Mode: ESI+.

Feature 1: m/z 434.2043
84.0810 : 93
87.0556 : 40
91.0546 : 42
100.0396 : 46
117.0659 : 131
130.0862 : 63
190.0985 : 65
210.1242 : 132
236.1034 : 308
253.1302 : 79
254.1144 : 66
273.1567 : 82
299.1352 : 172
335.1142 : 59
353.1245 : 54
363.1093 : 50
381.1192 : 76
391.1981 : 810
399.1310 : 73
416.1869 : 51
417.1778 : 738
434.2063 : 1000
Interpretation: By mass alone: 130.0862 C6H12NO2+, 117.0659 C4H9N2O2+, 100.0396 C4H6NO2+, 91.0546 C7H7+, 84.0810 C5H10N+. Retention 2.9 min.

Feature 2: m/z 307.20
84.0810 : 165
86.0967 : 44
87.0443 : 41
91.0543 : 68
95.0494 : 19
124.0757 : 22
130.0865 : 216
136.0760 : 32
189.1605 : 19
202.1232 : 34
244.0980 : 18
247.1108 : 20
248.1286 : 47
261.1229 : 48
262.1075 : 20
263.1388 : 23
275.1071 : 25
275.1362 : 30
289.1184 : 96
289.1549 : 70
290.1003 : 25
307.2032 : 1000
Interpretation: By mass alone: 136.0760 C8H10NO+, 130.0865 C6H12NO2+, 124.0757 C7H10NO+, 95.0494 C6H7O+, 91.0543 C7H7+, 87.0443 C4H7O2+, 86.0967 C5H12N+, 84.0810 C5H10N+. Commonly read as 91.0543 (benzyl or tropylium), 86.0967 (leucine or isoleucine immonium), 84.0810 (lysine or pipecolate immonium), though other structures fit. Retention 3.0 min.

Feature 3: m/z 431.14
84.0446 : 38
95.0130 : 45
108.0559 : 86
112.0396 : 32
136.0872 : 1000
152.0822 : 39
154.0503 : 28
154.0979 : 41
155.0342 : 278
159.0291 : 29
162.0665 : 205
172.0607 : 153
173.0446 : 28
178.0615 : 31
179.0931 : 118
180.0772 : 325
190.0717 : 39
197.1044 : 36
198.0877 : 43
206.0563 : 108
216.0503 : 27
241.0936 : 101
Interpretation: By mass alone: 155.0342 C7H7O4+, 136.0872 C7H10N3+, 108.0559 C5H6N3+. Retention 3.1 min.

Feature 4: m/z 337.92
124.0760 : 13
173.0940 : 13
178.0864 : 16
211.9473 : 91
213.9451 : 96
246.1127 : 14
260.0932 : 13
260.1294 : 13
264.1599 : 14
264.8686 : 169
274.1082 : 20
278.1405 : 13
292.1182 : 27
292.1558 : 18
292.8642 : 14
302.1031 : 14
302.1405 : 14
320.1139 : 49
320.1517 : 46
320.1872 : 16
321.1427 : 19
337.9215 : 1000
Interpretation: By mass alone: 124.0760 C7H10NO+. Retention 3.3 min.

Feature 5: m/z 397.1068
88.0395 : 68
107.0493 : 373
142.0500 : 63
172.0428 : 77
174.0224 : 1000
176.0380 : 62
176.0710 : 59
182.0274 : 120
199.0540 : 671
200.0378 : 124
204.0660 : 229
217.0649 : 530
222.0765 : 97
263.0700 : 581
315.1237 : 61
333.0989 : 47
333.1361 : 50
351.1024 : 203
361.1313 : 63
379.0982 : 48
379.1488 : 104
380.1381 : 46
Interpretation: By mass alone: 142.0500 C6H8NO3+, 107.0493 C7H7O+, 88.0395 C3H6NO2+. Retention 3.4 min.

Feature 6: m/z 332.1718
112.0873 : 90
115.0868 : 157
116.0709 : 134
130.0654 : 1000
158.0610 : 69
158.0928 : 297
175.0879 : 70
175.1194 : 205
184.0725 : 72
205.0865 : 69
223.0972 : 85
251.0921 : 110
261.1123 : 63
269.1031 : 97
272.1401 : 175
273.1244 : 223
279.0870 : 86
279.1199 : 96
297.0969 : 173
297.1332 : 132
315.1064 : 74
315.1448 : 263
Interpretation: By mass alone: 158.0928 C6H12N3O2+, 130.0654 C9H8N+, 116.0709 C5H10NO2+, 115.0868 C5H11N2O+, 112.0873 C5H10N3+. Commonly read as 130.0654 (indole methylene), though other structures fit. Retention 3.5 min.

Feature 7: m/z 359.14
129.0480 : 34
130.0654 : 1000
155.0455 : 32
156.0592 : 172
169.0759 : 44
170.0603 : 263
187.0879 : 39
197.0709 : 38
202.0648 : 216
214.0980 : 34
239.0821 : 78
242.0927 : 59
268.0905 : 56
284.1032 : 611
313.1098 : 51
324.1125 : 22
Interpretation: By mass alone: 130.0654 C9H8N+. Commonly read as 130.0654 (indole methylene), though other structures fit. Retention 3.5 min.

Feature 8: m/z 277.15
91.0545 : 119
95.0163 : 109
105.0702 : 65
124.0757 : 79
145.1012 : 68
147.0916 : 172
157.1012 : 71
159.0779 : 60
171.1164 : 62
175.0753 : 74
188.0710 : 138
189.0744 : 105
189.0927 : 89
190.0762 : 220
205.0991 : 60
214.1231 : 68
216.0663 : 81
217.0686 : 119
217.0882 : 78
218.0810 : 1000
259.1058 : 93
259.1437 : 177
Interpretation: By mass alone: 147.0916 C9H11N2+. Retention 3.6 min.

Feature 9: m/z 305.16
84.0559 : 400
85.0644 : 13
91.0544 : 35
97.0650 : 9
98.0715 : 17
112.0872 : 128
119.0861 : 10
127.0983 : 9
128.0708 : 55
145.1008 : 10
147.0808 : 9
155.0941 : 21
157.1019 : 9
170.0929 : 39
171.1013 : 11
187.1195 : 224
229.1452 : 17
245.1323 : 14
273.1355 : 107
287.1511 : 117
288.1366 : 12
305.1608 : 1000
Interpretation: By mass alone: 170.0929 C7H12N3O2+, 128.0708 C6H10NO2+, 112.0872 C5H10N3+, 91.0544 C7H7+, 84.0559 C3H6N3+. Retention 3.7 min.

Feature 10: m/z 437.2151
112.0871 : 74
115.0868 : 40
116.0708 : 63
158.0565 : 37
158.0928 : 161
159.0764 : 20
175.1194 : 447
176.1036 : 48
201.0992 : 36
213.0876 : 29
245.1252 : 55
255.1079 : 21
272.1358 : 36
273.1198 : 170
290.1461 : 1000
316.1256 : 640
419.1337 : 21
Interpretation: By mass alone: 158.0928 C6H12N3O2+, 116.0708 C5H10NO2+, 112.0871 C5H10N3+. Retention 3.7 min.

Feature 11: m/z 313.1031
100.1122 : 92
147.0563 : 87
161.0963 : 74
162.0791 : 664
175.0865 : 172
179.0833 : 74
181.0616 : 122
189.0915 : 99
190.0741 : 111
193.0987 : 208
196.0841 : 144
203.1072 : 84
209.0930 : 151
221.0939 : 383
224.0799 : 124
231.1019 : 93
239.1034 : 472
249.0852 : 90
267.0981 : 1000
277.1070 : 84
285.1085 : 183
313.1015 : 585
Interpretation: By mass alone: 100.1122 C6H14N+. Retention 3.8 min.

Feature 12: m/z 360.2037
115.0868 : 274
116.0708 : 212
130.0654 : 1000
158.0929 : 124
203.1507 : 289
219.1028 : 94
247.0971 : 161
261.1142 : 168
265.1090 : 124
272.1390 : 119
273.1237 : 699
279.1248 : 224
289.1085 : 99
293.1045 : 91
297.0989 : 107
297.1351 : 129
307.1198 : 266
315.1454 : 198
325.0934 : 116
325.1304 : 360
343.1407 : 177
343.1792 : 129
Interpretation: By mass alone: 158.0929 C6H12N3O2+, 130.0654 C9H8N+, 116.0708 C5H10NO2+, 115.0868 C5H11N2O+. Commonly read as 130.0654 (indole methylene), though other structures fit. Retention 3.9 min.

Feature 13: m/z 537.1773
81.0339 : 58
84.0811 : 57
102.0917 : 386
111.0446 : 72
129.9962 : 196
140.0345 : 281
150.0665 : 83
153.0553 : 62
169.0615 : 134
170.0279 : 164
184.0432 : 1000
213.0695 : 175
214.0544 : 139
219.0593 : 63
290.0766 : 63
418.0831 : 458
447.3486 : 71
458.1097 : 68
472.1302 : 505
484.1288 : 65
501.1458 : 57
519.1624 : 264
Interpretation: By mass alone: 169.0615 C7H9N2O3+, 153.0553 C8H9O3+, 140.0345 C6H6NO3+, 111.0446 C6H7O2+, 102.0917 C5H12NO+, 84.0811 C5H10N+, 81.0339 C5H5O+. Retention 3.9 min.

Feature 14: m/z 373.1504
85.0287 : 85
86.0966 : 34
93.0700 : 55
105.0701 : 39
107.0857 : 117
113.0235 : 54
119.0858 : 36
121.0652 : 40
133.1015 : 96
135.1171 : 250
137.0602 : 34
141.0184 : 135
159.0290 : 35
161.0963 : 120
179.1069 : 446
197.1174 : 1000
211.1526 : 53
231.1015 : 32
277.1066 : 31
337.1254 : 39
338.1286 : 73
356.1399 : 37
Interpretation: By mass alone: 135.1171 C10H15+, 133.1015 C10H13+, 113.0235 C5H5O3+, 107.0857 C8H11+, 93.0700 C7H9+, 85.0287 C4H5O2+. Retention 3.9 min.

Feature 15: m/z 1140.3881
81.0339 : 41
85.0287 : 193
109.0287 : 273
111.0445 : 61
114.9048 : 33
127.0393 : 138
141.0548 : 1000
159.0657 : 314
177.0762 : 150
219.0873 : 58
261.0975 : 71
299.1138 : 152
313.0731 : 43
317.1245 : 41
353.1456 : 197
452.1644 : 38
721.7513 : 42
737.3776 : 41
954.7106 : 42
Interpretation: By mass alone: 159.0657 C7H11O4+, 141.0548 C7H9O3+, 127.0393 C6H7O3+, 111.0445 C6H7O2+, 109.0287 C6H5O2+, 85.0287 C4H5O2+. Retention 4.0 min.

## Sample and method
Source given for the study: environmental samples
Instrument: Q Exactive
Sample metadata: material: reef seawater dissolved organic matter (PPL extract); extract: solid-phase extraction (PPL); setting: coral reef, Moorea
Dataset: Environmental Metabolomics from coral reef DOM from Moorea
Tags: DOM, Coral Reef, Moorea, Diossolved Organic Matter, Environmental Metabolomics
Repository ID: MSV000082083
